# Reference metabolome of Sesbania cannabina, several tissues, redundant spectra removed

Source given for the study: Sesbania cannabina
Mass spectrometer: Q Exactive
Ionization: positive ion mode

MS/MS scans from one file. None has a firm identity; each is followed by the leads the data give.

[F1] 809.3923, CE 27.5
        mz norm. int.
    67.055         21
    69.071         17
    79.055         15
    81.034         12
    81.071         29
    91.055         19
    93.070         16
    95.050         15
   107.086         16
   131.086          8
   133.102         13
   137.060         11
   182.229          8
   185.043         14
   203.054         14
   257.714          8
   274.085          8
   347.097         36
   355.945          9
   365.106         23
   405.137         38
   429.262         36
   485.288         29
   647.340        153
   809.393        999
Neutral losses: C6H10O5 to 647.340, C12H20O10 to 485.288. Main product ions: 647.340 C33H52NaO11+, 405.137 C15H26NaO11+. C39H62NaO16+; most likely C39H62O16 as [M+Na]+. No structure assigned.

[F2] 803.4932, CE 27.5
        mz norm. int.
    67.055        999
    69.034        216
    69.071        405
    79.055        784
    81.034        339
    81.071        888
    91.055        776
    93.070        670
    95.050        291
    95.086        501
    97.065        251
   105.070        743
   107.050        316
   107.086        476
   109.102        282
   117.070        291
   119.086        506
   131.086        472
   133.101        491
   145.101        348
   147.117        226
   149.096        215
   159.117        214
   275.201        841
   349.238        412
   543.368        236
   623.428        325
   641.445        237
Fragments with one fitting formula: 105.070 C8H9+, 93.070 C7H9+, 91.055 C7H7+. Commonly read as 91.055 (benzyl or tropylium), though other structures fit. Formula: undetermined. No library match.

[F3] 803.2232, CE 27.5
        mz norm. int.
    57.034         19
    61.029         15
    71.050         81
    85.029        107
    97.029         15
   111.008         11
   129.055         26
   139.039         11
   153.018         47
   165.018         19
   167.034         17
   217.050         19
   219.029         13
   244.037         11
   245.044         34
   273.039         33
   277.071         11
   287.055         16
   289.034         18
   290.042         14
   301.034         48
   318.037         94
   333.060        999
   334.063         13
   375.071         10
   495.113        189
Fragment formulas: 495.113 C22H23O13+, 333.060 C16H13O8+, 85.029 C4H5O2+, 71.050 C4H7O+. Tentatively Laricitrin 3-rutinoside-7-glucoside, COc1cc(-c2oc3cc(OC4OC(CO)C(O)C(O)C4O)cc(O)c3c(=O)c2OC2OC(COC3OC(C)C(O)C(O)C3O)C(O)C(O)C2O)cc(O)c1O or a related isomer (C34H42O22, [M+H]+). Likely class: Flavonoids.

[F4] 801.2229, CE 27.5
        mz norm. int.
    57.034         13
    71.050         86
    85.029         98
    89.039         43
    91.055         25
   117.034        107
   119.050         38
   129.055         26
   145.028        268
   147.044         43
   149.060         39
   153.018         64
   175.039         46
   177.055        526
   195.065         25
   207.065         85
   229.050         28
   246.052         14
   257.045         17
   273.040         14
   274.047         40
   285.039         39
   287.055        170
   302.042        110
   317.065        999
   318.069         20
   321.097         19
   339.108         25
Tentatively COc1cc(C=CC(=O)OCC2OC(Oc3c(-c4ccc(O)c(OC)c4)oc4cc(O)cc(O)c4c3=O)C(OC3OC(C)C(O)C(O)C3O)C(O)C2O)ccc1O or a related isomer (C38H40O19, [M+H]+). Likely class: Flavonoids.

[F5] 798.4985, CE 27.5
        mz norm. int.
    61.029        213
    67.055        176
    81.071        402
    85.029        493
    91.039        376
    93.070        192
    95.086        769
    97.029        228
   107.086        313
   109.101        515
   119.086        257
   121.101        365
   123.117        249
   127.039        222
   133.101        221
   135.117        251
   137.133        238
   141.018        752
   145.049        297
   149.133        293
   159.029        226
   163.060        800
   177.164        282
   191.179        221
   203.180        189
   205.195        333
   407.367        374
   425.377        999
Main product ions: 425.377 C30H49O+, 163.060 C6H11O5+, 95.086 C7H11+. Tentatively CC1(C)CCC2(C)C(O)CC3(C)C(=CCC4C5(C)CCC(OC6OC(C(=O)O)C(O)C(O)C6OC6OC(CO)C(O)C(O)C6O)C(C)(C)C5CCC43C)C2C1 or a related isomer (C42H68O13, [M+NH4]+). Likely class: Prenol lipids.
Candidates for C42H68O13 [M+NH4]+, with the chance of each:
  Azukisaponin I, CC1(C)CC(O)C2(C)CCC3(C)C(=CCC4C5(C)CCC(OC6OC(C(=O)O)C(O)C(O)C6OC6OC(CO)C(O)C(O)C6O)C(C)(C)C5CCC43C)C2C1: 20%
  CC1(C)CCC2(C)C(O)CC3(C)C(=CCC4C5(C)CCC(OC6OC(C(=O)O)C(O)C(O)C6OC6OC(CO)C(O)C(O)C6O)C(C)(C)C5CCC43C)C2C1: 5%
  CC1(C)CCC2(CO)CCC3(C)C(=CCC4C5(C)CCC(OC6OC(C(=O)O)C(O)C(OC7OC(CO)C(O)C(O)C7O)C6O)C(C)(C)C5CCC43C)C2C1 (in silico): 3%
  none of these: 72%

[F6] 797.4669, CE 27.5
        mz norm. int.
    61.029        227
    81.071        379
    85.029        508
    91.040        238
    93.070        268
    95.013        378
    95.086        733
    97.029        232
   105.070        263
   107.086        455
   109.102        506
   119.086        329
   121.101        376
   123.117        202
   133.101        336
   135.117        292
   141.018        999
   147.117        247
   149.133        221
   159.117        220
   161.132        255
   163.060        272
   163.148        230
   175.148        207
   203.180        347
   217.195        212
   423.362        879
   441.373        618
Main product ions: 441.373 C30H49O2+, 423.362 C30H47O+, 141.018 C6H5O4+, 95.086 C7H11+. Tentatively Soyasaponin III, CC1(C)CC(O)C2(C)CCC3(C)C(=CCC4C5(C)CCC(OC6OC(C(=O)O)C(O)C(O)C6OC6OC(CO)C(O)C(O)C6O)C(C)(CO)C5CCC43C)C2C1 or a related isomer (C42H68O14, [M+H]+).
Candidates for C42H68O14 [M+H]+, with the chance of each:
  Soyasaponin III, CC1(C)CC(O)C2(C)CCC3(C)C(=CCC4C5(C)CCC(OC6OC(C(=O)O)C(O)C(O)C6OC6OC(CO)C(O)C(O)C6O)C(C)(CO)C5CCC43C)C2C1: 29%
  none of these: 71%

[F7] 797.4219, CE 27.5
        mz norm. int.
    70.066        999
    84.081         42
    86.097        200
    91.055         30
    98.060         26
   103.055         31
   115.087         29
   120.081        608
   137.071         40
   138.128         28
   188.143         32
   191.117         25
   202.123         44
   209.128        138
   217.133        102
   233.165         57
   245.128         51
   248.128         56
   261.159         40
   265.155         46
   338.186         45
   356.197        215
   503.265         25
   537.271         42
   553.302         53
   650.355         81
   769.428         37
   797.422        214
Fragment formulas: 356.197 C20H26N3O3+, 217.133 C13H17N2O+, 209.128 C11H17N2O2+, 120.081 C8H10N+, 86.097 C5H12N+, 70.066 C4H8N+. Best ion formula, uncertain: C44H57N6O8+.

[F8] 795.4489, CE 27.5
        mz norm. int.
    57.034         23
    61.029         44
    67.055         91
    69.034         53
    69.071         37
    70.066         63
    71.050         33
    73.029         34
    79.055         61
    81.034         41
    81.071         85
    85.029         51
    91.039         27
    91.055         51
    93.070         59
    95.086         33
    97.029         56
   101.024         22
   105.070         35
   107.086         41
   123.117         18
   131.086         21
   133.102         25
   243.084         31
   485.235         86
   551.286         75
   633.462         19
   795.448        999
Fragments with one fitting formula: 97.029 C5H5O2+, 93.070 C7H9+, 85.029 C4H5O2+. Formula: undetermined. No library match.
